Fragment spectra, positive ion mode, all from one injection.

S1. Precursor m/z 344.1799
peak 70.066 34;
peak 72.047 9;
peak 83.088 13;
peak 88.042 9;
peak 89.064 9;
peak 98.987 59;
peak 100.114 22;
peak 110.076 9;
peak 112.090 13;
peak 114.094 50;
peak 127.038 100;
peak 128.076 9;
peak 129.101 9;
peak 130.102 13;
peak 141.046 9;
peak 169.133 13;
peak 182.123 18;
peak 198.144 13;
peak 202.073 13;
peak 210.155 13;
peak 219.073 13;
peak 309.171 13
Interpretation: Low-mass fragments fit 100.114 C6H14N+, 88.042 C3H6NO2+, 70.066 C4H8N+. Often a marker: 70.066 (proline immonium); isomers are possible. Eluted at 370 s.

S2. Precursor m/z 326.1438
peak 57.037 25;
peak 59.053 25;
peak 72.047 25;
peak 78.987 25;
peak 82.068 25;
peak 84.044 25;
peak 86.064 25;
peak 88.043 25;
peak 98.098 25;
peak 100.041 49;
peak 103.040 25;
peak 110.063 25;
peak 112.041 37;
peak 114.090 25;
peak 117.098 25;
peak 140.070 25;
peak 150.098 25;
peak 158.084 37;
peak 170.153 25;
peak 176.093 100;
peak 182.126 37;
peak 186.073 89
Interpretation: Low-mass fragments fit 112.041 C5H6NO2+, 100.041 C4H6NO2+, 98.098 C6H12N+. Eluted at 370 s.

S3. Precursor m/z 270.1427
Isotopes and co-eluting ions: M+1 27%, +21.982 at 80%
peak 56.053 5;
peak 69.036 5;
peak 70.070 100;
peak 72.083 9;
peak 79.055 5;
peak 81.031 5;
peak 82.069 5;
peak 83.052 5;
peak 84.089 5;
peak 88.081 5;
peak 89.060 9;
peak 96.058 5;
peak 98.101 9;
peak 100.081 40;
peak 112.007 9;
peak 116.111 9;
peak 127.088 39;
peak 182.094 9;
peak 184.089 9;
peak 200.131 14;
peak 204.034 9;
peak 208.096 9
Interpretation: Low-mass fragments fit 89.060 C4H9O2+, 72.083 C4H10N+. Eluted at 370 s.

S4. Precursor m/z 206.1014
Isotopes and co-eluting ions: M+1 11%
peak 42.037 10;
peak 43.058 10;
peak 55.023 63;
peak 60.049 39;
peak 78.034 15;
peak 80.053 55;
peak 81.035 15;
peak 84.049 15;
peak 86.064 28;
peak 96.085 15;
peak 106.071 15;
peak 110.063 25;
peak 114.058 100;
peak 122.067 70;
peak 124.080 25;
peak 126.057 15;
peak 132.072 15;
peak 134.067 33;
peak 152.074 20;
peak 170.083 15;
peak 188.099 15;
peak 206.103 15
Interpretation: Tentative composition C8H16NO5+. This spectrum alone may not be enough to confirm it. Much of the strong signal is not assigned to this ion. Eluted at 370 s.

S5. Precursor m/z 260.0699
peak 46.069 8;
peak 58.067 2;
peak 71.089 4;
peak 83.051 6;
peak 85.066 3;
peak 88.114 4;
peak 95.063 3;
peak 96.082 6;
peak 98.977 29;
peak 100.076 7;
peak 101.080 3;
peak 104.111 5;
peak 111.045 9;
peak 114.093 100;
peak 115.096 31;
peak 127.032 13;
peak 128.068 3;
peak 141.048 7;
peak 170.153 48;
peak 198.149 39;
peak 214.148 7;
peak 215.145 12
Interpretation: Low-mass fragments fit 96.082 C6H10N+, 83.051 C5H7O+. Eluted at 371 s.

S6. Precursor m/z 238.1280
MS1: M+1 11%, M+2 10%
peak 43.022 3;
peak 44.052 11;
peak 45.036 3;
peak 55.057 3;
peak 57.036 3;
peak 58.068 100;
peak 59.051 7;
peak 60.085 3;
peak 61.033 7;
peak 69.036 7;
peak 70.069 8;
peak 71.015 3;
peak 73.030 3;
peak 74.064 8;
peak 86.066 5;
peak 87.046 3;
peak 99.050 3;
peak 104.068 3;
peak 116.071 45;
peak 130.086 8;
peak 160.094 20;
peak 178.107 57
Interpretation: Neutral losses: C2H4O2 to 178.107. Low-mass fragments fit 116.071 C5H10NO2+, 59.051 C3H7O+. Eluted at 371 s.

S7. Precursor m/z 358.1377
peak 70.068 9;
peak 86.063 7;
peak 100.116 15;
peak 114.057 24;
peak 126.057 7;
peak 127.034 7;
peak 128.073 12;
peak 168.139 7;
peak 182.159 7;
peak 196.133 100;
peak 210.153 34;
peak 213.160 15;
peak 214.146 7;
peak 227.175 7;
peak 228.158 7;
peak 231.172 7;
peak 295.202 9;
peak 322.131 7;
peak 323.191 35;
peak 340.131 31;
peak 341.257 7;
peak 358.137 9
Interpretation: Neutral losses: H2O to 340.131. Low-mass fragments fit 128.073 C6H10NO2+, 114.057 C5H8NO2+. Eluted at 370 s.

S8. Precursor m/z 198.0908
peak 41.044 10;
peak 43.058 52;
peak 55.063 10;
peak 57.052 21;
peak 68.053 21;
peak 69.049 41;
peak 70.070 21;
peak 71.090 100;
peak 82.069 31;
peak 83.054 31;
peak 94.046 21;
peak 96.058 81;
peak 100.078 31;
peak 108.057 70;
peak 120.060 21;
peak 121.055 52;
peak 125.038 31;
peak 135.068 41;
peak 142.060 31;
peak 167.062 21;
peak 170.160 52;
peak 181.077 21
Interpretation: Neutral losses: C5H7NO3 to 69.049. Low-mass fragments fit 100.078 C5H10NO+. Eluted at 371 s.

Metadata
Source: Haliotis discus hannai
MS platform: ABI Sciex 5600 TripleTOF
Sample: material: hepatopancreas; treatment: 31 °C acute heat for 3 hours; method: positive ion mode, HILIC; acclimation: 30 °C for 62 days; heat exposure: group H exposure to 31°C for 3hours; chromatography: HILIC; Acquity UPLC BEH Amide (100 x 2.1mm, 1.7µm)
Data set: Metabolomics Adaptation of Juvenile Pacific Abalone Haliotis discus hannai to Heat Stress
